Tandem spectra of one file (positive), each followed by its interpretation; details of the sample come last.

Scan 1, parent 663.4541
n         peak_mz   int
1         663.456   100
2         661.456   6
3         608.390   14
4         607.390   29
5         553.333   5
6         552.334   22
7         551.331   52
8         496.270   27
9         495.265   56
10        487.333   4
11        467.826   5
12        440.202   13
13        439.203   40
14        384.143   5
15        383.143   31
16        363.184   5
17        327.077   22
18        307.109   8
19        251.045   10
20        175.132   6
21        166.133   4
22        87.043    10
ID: Likely Tris(2,4-di-tert-butylphenyl)phosphate, CC(C)(C)c1ccc(OP(=O)(Oc2ccc(C(C)(C)C)cc2C(C)(C)C)Oc2ccc(C(C)(C)C)cc2C(C)(C)C)c(C(C)(C)C)c1 (C42H63O4P, [M+H]+). Class: Organic phosphoric acids and derivatives. Observed at 615 s.
Peak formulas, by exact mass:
307.109 C16H20O4P+
327.077 C18H16O4P+
383.143 C22H24O4P+
439.203 C26H32O4P+
487.333 C30H48O3P+
495.265 C30H40O4P+
551.331 C34H48O4P+
607.390 C38H56O4P+
663.456 precursor
Chance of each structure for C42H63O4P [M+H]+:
Tris(2,4-di-tert-butylphenyl)phosphate, CC(C)(C)c1ccc(OP(=O)(Oc2ccc(C(C)(C)C)cc2C(C)(C)C)Oc2ccc(C(C)(C)C)cc2C(C)(C)C)c(C(C)(C)C)c1 (81%)
something else (19%)

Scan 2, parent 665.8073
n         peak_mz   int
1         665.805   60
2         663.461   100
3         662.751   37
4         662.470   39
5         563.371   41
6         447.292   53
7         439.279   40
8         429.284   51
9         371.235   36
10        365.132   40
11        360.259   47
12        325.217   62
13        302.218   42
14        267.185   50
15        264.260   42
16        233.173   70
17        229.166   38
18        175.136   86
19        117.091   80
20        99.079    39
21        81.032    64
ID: Reads as inorganic or metal-containing ion. A better scan would help confirm this. Observed at 593 s.

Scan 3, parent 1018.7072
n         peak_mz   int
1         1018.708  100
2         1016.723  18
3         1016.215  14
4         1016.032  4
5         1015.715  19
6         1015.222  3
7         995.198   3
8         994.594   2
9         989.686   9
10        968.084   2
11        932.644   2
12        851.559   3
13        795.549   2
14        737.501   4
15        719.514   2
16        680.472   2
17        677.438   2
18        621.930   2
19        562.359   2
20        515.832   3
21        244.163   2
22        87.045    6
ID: Fragments with one fitting formula: 87.045 C4H7O2+. No confident formula. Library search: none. Observed at 608 s.

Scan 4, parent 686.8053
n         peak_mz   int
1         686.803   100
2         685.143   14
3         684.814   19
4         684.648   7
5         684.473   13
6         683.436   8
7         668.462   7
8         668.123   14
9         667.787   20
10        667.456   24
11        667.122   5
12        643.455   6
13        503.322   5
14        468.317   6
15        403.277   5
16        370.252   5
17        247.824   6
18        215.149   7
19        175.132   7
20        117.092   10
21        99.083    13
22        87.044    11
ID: Fragments with one fitting formula: 117.092 C6H13O2+, 87.044 C4H7O2+. No confident formula. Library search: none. Observed at 606 s.

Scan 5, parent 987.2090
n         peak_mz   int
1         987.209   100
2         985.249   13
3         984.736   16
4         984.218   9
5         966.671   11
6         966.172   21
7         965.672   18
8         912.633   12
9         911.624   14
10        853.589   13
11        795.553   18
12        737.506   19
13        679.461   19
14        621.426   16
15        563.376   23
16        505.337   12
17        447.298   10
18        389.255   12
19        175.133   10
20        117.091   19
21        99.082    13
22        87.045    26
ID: Fragments with one fitting formula: 117.091 C6H13O2+, 87.045 C4H7O2+. No confident formula. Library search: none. Observed at 602 s.

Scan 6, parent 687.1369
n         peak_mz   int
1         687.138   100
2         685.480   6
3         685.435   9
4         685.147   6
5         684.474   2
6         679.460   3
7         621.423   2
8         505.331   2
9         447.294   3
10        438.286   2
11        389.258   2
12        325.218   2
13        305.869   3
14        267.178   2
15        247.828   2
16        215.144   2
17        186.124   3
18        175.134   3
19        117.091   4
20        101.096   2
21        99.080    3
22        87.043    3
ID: Fragments with one fitting formula: 117.091 C6H13O2+, 101.096 C6H13O+. No confident formula. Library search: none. Observed at 613 s.

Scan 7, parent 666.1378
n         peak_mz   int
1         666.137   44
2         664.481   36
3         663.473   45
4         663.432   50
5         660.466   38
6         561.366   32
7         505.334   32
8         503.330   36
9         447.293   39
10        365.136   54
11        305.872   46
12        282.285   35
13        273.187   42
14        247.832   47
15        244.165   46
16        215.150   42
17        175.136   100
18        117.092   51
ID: Reads as inorganic or metal-containing ion. A better scan would help confirm this. Observed at 594 s.

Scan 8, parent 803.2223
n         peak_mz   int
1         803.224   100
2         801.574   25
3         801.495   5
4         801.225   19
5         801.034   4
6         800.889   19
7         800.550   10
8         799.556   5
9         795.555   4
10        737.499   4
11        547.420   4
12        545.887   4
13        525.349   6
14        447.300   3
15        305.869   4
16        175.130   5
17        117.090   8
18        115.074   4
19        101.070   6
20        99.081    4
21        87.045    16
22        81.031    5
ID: Fragments with one fitting formula: 101.070 C4H9N2O+, 99.081 C6H11O+, 87.045 C4H7O2+. No confident formula. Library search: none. Observed at 613 s.

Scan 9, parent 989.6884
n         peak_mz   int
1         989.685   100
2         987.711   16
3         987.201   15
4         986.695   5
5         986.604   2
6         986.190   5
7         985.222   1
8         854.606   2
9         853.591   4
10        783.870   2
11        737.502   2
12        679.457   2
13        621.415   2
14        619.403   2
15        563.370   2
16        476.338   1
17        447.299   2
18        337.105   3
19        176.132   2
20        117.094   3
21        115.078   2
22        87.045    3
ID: Fragments with one fitting formula: 87.045 C4H7O2+. No confident formula. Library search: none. Observed at 595 s.

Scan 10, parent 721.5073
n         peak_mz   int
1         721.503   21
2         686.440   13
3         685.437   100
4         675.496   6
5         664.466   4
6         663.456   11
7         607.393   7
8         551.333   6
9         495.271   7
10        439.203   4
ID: Best ion formula, uncertain: C44H70N2O4P+. Another ion of the same compound would help confirm this. Some main peaks are unassigned, so the spectrum may be mixed. Observed at 615 s.

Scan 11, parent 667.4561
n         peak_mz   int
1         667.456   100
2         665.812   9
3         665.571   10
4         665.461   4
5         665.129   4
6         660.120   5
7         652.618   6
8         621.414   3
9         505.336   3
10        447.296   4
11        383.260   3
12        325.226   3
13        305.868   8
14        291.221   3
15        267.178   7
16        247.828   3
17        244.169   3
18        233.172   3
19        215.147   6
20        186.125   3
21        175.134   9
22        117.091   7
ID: Neutral losses: C2H6O to 621.414. Fragments with one fitting formula: 117.091 C6H13O2+. No confident formula. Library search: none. Observed at 594 s.

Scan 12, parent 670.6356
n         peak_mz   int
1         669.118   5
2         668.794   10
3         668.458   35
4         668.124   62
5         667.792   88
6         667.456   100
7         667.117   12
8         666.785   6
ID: Best ion formula, uncertain: C41H84NO5+. Some main peaks are unassigned, so the spectrum may be mixed. Observed at 596 s.

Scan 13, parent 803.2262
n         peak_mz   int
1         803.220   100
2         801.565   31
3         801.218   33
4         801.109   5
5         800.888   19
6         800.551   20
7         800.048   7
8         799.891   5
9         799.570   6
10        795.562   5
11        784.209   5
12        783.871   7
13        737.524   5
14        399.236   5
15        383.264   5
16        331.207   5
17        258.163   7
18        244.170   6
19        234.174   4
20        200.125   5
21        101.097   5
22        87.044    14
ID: Fragments with one fitting formula: 101.097 C6H13O+, 87.044 C4H7O2+. No confident formula. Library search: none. Observed at 612 s.

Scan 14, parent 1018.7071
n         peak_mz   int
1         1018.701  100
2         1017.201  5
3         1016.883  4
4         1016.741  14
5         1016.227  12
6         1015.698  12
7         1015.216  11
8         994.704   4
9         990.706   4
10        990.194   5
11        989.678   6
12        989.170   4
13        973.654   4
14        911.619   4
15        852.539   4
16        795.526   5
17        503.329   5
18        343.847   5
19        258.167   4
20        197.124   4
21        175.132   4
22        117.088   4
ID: No confident formula. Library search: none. Observed at 607 s.

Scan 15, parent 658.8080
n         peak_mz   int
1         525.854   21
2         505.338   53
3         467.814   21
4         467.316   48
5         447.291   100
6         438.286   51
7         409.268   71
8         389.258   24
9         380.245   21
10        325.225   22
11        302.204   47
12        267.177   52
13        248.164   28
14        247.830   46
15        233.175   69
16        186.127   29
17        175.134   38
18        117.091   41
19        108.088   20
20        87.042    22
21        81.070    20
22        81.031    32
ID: Fragments with one fitting formula: 117.091 C6H13O2+, 81.070 C6H9+. No confident formula. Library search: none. Observed at 603 s.

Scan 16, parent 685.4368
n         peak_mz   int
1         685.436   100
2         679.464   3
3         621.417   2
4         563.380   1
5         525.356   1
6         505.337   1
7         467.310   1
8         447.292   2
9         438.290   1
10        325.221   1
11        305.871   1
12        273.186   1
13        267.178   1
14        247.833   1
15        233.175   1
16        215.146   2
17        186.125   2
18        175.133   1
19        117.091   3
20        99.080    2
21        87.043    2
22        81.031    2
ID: Best ion formula, uncertain: C42H63NaO4P+. Another ion of the same compound would help confirm this. Observed at 615 s.

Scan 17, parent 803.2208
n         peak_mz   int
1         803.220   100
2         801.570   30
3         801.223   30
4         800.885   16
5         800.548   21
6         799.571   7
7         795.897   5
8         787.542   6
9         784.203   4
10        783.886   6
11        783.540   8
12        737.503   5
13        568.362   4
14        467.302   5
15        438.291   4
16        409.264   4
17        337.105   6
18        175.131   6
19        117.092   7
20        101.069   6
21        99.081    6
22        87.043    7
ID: Fragments with one fitting formula: 117.092 C6H13O2+, 99.081 C6H11O+. No confident formula. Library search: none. Observed at 611 s.

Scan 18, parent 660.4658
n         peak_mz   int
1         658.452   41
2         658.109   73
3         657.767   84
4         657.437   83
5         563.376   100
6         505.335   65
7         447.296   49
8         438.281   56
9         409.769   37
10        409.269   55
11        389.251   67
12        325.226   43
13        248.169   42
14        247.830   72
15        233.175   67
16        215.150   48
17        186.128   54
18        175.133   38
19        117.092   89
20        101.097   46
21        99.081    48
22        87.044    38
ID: Fragments with one fitting formula: 99.081 C6H11O+, 87.044 C4H7O2+. No confident formula. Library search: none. Observed at 597 s.

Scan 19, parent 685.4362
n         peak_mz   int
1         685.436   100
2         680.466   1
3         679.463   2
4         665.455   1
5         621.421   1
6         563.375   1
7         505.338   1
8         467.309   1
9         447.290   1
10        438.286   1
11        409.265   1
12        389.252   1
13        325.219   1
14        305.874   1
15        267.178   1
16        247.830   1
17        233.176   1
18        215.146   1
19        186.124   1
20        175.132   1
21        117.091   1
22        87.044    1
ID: Best ion formula, uncertain: C42H63NaO4P+. Another ion of the same compound would help confirm this. Observed at 616 s.

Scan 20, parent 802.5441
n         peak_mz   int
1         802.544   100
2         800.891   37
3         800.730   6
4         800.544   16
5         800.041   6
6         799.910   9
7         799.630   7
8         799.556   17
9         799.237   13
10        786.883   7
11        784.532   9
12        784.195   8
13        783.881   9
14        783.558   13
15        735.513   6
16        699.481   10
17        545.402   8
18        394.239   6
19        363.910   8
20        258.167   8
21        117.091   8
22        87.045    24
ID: Neutral losses: H2O to 784.532. Fragments with one fitting formula: 87.045 C4H7O2+. No confident formula. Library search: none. Observed at 603 s.

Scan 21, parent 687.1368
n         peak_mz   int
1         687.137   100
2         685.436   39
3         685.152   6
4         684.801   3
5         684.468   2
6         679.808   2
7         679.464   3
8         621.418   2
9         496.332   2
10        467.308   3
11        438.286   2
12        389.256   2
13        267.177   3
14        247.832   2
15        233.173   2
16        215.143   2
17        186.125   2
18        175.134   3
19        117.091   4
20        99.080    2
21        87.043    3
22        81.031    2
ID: Fragments with one fitting formula: 99.080 C6H11O+, 87.043 C4H7O2+. No confident formula. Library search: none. Observed at 614 s.

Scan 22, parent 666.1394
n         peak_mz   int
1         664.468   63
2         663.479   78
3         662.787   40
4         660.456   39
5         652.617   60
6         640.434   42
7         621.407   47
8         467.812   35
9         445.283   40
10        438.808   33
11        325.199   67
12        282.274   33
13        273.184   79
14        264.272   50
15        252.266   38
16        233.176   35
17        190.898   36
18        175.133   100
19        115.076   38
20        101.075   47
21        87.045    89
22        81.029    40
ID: Reads as inorganic or metal-containing ion. A better scan would help confirm this. Observed at 592 s.

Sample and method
Organism: Homo sapiens
MS platform: maXis
Sample: material: feces
Project: Danone fermentation study
Tags: fecal, fermentation, fermented foods
